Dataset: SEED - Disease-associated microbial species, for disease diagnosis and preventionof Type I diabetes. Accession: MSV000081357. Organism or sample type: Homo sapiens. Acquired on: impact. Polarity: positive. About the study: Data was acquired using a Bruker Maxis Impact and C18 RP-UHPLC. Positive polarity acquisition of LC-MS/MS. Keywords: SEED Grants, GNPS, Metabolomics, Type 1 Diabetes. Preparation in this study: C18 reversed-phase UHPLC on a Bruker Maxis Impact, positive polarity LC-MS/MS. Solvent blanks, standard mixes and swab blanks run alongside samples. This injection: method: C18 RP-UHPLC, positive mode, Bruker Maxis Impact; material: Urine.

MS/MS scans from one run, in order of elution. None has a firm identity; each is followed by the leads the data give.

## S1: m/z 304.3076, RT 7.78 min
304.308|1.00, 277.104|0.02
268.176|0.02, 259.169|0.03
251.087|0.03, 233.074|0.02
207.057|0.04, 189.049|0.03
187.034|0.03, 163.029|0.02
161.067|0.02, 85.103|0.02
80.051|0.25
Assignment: Fragments with one fitting formula: 85.103 C6H13+, 80.051 C5H6N+. No formula scored well. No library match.

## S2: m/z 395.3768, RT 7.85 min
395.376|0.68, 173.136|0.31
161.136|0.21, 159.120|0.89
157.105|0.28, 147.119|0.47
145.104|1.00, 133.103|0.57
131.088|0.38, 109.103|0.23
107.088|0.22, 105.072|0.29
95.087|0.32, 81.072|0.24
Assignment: Fragments with one fitting formula: 107.088 C8H11+, 95.087 C7H11+. No formula scored well. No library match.

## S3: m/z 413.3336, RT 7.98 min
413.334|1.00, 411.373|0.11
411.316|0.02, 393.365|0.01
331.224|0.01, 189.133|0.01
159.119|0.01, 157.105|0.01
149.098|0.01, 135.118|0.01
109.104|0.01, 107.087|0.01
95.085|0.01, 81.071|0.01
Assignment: Fragments with one fitting formula: 135.118 C10H15+, 107.087 C8H11+, 81.071 C6H9+. No formula scored well. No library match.

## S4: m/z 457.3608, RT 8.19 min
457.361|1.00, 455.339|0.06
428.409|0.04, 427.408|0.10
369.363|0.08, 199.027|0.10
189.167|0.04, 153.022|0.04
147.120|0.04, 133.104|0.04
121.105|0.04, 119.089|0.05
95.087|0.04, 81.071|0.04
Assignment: Fragments with one fitting formula: 95.087 C7H11+, 81.071 C6H9+. No formula scored well. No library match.

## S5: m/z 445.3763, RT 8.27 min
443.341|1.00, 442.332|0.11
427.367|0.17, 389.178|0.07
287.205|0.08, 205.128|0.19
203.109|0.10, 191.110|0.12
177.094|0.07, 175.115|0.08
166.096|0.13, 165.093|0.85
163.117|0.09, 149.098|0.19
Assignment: Precursor loses H2O to 427.367. No formula scored well. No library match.

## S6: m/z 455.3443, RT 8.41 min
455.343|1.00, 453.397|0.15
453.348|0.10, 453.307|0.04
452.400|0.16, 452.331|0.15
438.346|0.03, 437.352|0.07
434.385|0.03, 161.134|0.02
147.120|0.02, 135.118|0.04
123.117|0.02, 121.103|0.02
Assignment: Fragments with one fitting formula: 135.118 C10H15+, 121.103 C9H13+. No formula scored well. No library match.

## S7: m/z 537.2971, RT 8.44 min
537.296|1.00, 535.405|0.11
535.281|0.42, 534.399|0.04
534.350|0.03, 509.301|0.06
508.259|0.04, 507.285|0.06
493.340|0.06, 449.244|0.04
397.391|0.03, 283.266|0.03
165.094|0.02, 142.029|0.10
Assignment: Precursor loses CO to 509.301, CH2O to 507.285. No formula scored well. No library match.

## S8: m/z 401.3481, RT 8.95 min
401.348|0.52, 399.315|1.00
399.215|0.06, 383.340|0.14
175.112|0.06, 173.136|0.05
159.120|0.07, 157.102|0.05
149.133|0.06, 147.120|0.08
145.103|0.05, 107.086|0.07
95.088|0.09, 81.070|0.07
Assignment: Precursor loses H2O to 383.340. Fragments with one fitting formula: 149.133 C11H17+, 107.086 C8H11+. No formula scored well. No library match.

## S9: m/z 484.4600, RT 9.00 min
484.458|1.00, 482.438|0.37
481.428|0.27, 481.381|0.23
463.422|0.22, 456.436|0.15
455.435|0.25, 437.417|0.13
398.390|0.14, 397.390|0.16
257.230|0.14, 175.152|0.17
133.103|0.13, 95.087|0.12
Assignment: Fragments with one fitting formula: 95.087 C7H11+. No formula scored well. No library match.

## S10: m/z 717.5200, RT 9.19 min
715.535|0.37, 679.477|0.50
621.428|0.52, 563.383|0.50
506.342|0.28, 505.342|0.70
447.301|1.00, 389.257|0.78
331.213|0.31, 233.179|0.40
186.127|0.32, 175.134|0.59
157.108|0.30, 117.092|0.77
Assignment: No formula scored well. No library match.

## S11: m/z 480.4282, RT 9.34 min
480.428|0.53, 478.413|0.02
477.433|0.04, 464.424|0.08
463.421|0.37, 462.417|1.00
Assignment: Precursor loses H2O to 462.417. No formula scored well. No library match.

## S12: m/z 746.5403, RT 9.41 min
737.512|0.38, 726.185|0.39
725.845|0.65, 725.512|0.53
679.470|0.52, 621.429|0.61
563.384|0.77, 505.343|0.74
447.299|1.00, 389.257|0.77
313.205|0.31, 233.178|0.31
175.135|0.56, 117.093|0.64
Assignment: Candidate ion formulas, none certain: C40H76NO11+ (score 0.10, explains 81%). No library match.

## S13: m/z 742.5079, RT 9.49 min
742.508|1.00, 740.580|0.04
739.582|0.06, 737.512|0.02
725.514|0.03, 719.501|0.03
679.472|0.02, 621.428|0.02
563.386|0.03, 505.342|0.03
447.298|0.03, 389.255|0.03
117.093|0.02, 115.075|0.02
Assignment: Fragments with one fitting formula: 117.093 C6H13O2+. No formula scored well. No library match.

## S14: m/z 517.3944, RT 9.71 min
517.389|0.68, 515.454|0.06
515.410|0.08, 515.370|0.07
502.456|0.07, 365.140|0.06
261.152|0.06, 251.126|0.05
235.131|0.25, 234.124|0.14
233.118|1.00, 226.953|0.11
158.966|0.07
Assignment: C30H54NaO5+; most likely C30H54O5 as [M+Na]+. No structure assigned. This scan alone may not settle the call.
Annotated peaks: 233.118 C14H17O3+; 517.389 C30H54NaO5+ (precursor)

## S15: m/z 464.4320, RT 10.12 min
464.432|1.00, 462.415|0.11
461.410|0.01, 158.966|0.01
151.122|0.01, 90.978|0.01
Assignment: No formula scored well. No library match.
